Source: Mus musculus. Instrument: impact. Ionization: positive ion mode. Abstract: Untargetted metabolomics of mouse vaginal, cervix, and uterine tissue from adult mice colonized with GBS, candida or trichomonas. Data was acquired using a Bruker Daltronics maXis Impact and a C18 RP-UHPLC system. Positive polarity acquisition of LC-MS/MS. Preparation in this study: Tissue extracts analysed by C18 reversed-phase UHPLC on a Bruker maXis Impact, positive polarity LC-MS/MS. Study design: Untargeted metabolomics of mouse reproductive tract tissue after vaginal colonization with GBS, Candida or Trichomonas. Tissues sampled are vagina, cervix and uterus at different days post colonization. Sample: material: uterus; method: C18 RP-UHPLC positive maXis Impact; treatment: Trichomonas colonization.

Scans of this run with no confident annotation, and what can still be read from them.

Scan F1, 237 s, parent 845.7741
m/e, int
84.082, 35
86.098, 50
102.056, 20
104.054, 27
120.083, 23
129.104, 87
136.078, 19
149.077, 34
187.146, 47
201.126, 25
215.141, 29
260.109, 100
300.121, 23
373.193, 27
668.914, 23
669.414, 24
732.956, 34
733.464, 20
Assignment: Fragments with one fitting formula: 136.078 C8H10NO+, 129.104 C6H13N2O+, 120.083 C8H10N+, 102.056 C4H8NO2+, 86.098 C5H12N+, 84.082 C5H10N+.

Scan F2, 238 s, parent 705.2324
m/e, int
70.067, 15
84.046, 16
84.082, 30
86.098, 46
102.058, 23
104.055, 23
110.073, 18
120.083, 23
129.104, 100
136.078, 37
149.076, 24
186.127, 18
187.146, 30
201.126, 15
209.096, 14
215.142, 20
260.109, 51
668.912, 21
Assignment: Fragments with one fitting formula: 136.078 C8H10NO+, 129.104 C6H13N2O+, 120.083 C8H10N+, 84.082 C5H10N+, 70.067 C4H8N+.

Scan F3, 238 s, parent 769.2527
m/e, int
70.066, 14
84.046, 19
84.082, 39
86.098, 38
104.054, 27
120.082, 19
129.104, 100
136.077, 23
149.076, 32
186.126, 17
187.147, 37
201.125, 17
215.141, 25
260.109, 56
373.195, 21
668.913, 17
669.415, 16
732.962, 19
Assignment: Fragments with one fitting formula: 129.104 C6H13N2O+, 120.082 C8H10N+, 86.098 C5H12N+, 84.082 C5H10N+, 70.066 C4H8N+.

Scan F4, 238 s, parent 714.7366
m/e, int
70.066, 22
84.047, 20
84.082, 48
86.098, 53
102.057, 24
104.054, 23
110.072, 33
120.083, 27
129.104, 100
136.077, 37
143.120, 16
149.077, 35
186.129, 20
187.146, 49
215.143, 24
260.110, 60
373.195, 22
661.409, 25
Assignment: Fragments with one fitting formula: 102.057 C4H8NO2+, 84.082 C5H10N+, 70.066 C4H8N+.

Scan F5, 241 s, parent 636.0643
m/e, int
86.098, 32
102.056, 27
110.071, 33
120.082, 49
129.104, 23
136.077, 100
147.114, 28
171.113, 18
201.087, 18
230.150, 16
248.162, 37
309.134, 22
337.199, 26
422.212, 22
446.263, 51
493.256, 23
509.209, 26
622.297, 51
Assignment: Fragments with one fitting formula: 129.104 C6H13N2O+, 120.082 C8H10N+, 102.056 C4H8NO2+, 86.098 C5H12N+.

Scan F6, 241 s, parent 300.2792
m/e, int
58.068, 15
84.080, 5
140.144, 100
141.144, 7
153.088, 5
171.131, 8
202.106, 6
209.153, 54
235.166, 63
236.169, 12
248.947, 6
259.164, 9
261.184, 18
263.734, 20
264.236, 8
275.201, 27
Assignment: Fragments with one fitting formula: 84.080 C5H10N+.

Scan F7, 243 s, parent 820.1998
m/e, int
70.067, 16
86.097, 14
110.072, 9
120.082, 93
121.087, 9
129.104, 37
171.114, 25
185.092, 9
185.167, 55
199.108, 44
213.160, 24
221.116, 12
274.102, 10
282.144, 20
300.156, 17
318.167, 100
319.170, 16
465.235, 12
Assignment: Fragments with one fitting formula: 129.104 C6H13N2O+, 120.082 C8H10N+, 86.097 C5H12N+, 70.067 C4H8N+.

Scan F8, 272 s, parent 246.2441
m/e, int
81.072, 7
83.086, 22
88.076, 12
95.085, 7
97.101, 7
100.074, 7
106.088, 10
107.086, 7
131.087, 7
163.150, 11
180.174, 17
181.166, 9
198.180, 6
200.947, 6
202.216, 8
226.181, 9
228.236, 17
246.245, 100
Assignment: Ion formula C14H32NO2+; adduct and structure open. This scan alone may not settle the call.

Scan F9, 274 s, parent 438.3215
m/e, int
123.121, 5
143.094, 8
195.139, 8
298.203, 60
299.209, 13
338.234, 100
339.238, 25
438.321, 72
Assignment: Ranked ion formulas (unconfirmed): C25H44NO5+ (score 0.64, explains 79%). Assuming C25H44NO5+: assigned ions: 338.234 C19H32NO4+, 298.203 C16H28NO4+, 195.139 C12H19O2+.

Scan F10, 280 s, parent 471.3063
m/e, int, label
81.071, 5, C6H9+
84.086, 5, 
102.093, 100, C5H12NO+
103.096, 7, 
123.118, 26, C9H15+
128.108, 12, C7H14NO+
184.172, 10, C11H22NO+
202.114, 5, 
302.198, 7, C15H28NO5+
424.310, 5, 
471.306, 35, C24H43N2O7+ (precursor)
Assignment: Likely formula C24H42N2O7 ([M+H]+, ion C24H43N2O7+).

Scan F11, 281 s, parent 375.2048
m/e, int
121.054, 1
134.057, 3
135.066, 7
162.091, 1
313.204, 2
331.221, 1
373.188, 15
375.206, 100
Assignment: Best ion formula, uncertain: C24H27N2O2+. This scan alone may not settle the call.

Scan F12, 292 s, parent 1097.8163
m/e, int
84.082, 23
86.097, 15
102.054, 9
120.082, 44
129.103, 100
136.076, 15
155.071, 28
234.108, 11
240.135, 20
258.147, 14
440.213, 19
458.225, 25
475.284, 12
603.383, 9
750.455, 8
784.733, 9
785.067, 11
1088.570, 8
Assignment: Fragments with one fitting formula: 120.082 C8H10N+, 102.054 C4H8NO2+, 86.097 C5H12N+, 84.082 C5H10N+.

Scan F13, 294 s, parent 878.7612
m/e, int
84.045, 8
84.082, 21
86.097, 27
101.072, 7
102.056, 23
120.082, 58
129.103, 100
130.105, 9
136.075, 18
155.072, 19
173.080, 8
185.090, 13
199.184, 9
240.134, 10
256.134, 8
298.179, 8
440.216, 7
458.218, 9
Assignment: Fragments with one fitting formula: 120.082 C8H10N+, 102.056 C4H8NO2+, 101.072 C4H9N2O+, 86.097 C5H12N+, 84.082 C5H10N+, 84.045 C4H6NO+.

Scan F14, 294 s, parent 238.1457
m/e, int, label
119.086, 6, C9H11+
135.103, 5, C6H15O3+
136.112, 24, C9H14N+
148.076, 15, C9H10NO+
150.126, 5, 
178.124, 100, C11H16NO+
179.125, 6, 
238.146, 12, C13H20NO3+ (precursor)
Assignment: Likely formula C13H19NO3 ([M+H]+, ion C13H20NO3+).

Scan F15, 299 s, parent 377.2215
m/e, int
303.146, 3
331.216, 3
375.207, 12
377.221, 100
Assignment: Best ion formula, uncertain: C24H29N2O2+. This scan alone may not settle the call.
